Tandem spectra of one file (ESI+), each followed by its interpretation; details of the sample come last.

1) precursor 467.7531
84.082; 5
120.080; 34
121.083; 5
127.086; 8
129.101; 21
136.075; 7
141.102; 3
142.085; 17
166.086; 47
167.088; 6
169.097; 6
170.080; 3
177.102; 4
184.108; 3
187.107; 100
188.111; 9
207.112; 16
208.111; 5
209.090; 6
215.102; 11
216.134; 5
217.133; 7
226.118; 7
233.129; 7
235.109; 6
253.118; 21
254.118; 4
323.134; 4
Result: By mass alone: 127.086 C6H11N2O+. No confident formula. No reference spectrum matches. Observed at 4.7 min.

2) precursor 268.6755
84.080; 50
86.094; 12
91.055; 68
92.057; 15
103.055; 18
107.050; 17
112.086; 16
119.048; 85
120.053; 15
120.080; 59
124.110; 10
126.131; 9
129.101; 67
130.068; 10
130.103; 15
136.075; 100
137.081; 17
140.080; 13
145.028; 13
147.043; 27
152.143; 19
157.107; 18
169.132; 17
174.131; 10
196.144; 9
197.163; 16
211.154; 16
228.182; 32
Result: No confident formula. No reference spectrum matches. Observed at 4.8 min.

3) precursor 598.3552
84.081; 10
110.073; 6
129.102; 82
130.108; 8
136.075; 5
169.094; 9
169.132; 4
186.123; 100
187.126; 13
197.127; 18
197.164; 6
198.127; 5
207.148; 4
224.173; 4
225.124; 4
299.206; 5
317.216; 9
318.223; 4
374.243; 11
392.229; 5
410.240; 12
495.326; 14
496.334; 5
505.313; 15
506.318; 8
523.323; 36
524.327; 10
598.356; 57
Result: Ion C27H48N7O8+, likely [M+H]+ of C27H47N7O8; structure open. Class: Polypeptides. (p = 0.89). Observed at 4.8 min.
Peak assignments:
84.081: C5H10N+
136.075: C8H10NO+
169.132: C9H17N2O+
186.123: C8H16N3O2+
197.164: C11H21N2O+
198.127: C14H16N+
299.206: C14H27N4O3+
318.223: C12H28N7O3+
374.243: C21H32N3O3+
495.326: C24H43N6O5+
505.313: C25H41N6O5+ (loss of C2H7NO3)
506.318: C22H44N5O8+ (loss of C5H4N2)
523.323: C25H43N6O6+ (loss of C2H5NO2)
598.356: C27H48N7O8+ precursor

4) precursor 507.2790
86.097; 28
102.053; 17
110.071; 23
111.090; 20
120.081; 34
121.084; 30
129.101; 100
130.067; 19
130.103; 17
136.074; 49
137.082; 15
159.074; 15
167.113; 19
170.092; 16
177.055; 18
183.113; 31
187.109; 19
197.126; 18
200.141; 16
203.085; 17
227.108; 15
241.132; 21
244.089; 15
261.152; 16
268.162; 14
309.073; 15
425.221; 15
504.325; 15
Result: By mass alone: 110.071 C5H8N3+. Often a marker: 110.071 (histidine immonium); isomers are possible. No confident formula. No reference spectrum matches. Observed at 4.8 min.

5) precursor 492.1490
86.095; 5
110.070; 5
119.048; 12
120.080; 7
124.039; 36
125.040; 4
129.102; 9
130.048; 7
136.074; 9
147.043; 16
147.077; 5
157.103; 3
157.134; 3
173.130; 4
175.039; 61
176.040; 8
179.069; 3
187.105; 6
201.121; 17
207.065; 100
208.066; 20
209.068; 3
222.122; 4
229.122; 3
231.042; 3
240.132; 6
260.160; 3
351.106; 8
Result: Ion C23H26NO11+, likely [M+H]+ of C23H25NO11; structure open. (p = 0.90). Observed at 4.7 min.
Ranked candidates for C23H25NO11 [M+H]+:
COc1cc(C=CC(=O)OCC2OC(OC(=O)c3cccnc3)C(O)C(O)C2O)cc(OC)c1O (in silico) 0.22
none of these 0.78
Peak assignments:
86.095: C5H12N+
119.048: C8H7O+
124.039: C6H6NO2+
130.048: C5H8NO3+
136.074: C8H10NO+
147.043: C9H7O2+
175.039: C10H7O3+
207.065: C11H11O4+
351.106: C17H19O8+

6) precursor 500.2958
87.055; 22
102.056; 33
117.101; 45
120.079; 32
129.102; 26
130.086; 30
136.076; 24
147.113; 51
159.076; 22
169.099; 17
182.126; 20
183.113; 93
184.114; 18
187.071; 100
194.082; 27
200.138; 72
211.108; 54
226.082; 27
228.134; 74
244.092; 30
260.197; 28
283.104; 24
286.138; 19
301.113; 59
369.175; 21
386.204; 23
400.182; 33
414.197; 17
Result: By mass alone: 159.076 C6H11N2O3+, 130.086 C6H12NO2+, 117.101 C5H13N2O+, 87.055 C3H7N2O+. No confident formula. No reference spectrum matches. Observed at 4.8 min.

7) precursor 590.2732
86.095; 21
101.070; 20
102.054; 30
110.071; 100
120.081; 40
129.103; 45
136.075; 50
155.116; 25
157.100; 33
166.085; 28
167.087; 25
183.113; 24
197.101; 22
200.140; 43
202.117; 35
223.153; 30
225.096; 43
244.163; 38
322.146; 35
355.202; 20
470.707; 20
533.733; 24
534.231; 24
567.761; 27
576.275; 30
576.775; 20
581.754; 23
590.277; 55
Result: By mass alone: 157.100 C12H13+, 110.071 C5H8N3+, 102.054 C4H8NO2+, 101.070 C4H9N2O+, 86.095 C5H12N+. Often a marker: 110.071 (histidine immonium), 86.095 (leucine or isoleucine immonium); isomers are possible. No confident formula. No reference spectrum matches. Observed at 4.7 min.

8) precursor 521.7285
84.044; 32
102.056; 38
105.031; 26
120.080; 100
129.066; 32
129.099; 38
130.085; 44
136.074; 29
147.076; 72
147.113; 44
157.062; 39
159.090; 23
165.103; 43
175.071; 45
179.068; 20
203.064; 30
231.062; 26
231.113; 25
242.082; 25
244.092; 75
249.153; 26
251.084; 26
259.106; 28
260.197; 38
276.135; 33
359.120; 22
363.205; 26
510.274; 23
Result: By mass alone: 84.044 C4H6NO+. Often a marker: 84.044 (glutamate or glutamine fragment); isomers are possible. No confident formula. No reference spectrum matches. Observed at 4.7 min.

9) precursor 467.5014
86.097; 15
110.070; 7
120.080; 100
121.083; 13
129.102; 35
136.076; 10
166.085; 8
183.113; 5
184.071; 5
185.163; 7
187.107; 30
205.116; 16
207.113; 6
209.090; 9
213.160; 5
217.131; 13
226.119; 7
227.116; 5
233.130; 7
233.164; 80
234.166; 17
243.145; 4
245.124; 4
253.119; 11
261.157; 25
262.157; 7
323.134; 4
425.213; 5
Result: By mass alone: 110.070 C5H8N3+. No confident formula. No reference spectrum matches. Observed at 4.8 min.

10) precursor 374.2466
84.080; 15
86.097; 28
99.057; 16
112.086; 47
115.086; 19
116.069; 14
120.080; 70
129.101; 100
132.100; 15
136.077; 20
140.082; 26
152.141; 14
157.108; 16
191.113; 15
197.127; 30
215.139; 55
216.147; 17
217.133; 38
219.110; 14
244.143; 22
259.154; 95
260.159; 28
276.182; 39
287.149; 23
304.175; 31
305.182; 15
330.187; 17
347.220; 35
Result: By mass alone: 116.069 C5H10NO2+, 115.086 C5H11N2O+, 112.086 C5H10N3+, 84.080 C5H10N+. Often a marker: 84.080 (lysine or pipecolate immonium); isomers are possible. No confident formula. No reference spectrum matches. Observed at 4.8 min.

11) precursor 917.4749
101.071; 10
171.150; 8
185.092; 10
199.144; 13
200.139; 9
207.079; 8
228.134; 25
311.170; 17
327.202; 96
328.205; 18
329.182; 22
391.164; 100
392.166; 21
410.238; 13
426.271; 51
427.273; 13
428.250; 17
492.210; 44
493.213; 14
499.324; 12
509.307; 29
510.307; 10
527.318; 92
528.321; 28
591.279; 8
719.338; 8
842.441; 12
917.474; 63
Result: Ion C39H69N10O13S+, likely [M+H]+ of C39H68N10O13S; structure open. Class: Carboxylic acids and derivatives. (p = 0.78). Observed at 4.7 min.
Ranked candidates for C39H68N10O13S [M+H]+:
CSCCC(NC(=O)C(CO)NC(=O)C1CCCN1C(=O)C(NC(=O)C(NC(=O)C(CCC(N)=O)NC(=O)C(NC(=O)C(N)C(C)C)C(C)C)C(C)C)C(C)O)C(=O)NCC(=O)O (in silico) 0.15
none of these 0.85
Peak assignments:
101.071: C4H9N2O+
199.144: C10H19N2O2+
200.139: C9H18N3O2+
842.441: C37H64N9O11S+ (loss of C2H5NO2)
917.474: C39H69N10O13S+ precursor

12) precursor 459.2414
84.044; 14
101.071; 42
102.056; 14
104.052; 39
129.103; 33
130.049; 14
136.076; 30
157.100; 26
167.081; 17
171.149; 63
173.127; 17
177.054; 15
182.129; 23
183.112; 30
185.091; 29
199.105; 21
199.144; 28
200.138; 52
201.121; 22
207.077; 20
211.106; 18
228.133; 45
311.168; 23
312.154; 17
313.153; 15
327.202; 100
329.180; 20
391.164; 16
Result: By mass alone: 171.149 C9H19N2O+, 136.076 C8H10NO+, 130.049 C5H8NO3+, 101.071 C4H9N2O+, 84.044 C4H6NO+. Often a marker: 136.076 (tyrosine immonium); isomers are possible. No confident formula. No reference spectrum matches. Observed at 4.7 min.

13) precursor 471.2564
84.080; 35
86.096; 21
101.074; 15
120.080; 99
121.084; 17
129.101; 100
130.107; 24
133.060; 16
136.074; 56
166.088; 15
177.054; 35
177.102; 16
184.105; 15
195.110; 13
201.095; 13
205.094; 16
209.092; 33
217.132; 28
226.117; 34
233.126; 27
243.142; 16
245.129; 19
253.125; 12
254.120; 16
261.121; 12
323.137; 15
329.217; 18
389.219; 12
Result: By mass alone: 86.096 C5H12N+, 84.080 C5H10N+. Often a marker: 86.096 (leucine or isoleucine immonium), 84.080 (lysine or pipecolate immonium); isomers are possible. No confident formula. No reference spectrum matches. Observed at 4.8 min.

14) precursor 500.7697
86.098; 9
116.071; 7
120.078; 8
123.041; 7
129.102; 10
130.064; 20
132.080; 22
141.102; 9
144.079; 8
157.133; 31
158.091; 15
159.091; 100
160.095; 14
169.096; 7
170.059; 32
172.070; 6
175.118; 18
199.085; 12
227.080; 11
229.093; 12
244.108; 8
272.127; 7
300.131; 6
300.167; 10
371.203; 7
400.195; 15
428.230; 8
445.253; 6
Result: By mass alone: 172.070 C6H10N3O3+, 159.091 C10H11N2+, 158.091 C6H12N3O2+, 141.102 C7H13N2O+, 132.080 C9H10N+, 130.064 C9H8N+, 116.071 C5H10NO2+. Often a marker: 159.091 (tryptophan immonium), 130.064 (indole methylene); isomers are possible. No confident formula. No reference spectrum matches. Observed at 4.7 min.

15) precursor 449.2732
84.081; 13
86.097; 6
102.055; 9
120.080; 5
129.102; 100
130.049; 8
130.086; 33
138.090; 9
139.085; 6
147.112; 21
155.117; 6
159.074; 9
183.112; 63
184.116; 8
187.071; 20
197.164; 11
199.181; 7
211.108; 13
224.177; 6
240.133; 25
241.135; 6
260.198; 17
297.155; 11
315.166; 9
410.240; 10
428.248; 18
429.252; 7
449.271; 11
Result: By mass alone: 147.112 C6H15N2O2+, 130.086 C6H12NO2+, 130.049 C5H8NO3+, 102.055 C4H8NO2+, 84.081 C5H10N+. No confident formula. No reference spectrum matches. Observed at 4.7 min.

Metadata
Source: Solanum tuberosum
Mass spectrometer: maXis Impact
Sample metadata: treatment: Steamed; material: potato tuber; strain: Atlantic; flesh color: White; method: C18 reversed-phase, positive polarity, maXis Impact
Data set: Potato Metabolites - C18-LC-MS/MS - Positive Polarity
Keywords: Potato metabolites
